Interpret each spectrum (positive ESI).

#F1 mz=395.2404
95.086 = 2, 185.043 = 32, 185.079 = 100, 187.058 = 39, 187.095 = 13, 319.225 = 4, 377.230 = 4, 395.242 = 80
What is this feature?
C20H36NaO6+; most likely C20H36O6 as [M+Na]+. No structure assigned. (p = 0.83). Observed at 1154 s.
Peaks: 185.043 C6H10NaO5+ | 185.079 C7H14NaO4+ | 187.058 C6H12NaO5+ | 187.095 C7H16NaO4+ | 395.242 C20H36NaO6+ (precursor)

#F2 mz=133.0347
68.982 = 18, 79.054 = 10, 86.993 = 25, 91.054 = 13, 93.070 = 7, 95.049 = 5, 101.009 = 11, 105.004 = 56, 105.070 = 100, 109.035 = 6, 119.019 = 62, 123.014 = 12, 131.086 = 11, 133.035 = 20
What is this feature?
Probably not a sample metabolite as such: magnesium adduct ion, MgC3H9O4+. (p = 0.83). Observed at 1155 s.

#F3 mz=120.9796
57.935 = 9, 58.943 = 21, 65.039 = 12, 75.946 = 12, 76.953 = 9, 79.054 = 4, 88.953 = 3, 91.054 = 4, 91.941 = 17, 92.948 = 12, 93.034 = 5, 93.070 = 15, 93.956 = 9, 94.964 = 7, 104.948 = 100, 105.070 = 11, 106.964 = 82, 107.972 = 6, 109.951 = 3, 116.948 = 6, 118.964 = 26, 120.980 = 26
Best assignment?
Likely inorganic or metal-containing ion. (p = 0.80). Observed at 1156 s.

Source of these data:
Acquired on: Q Exactive HF
Preparation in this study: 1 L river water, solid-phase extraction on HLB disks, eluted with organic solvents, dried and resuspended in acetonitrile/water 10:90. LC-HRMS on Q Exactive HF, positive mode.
Material: river surface water
Extract: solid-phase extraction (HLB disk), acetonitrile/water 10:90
Method: LC-HRMS Q Exactive HF, positive mode
Setting: river, Luxembourg monitoring
Data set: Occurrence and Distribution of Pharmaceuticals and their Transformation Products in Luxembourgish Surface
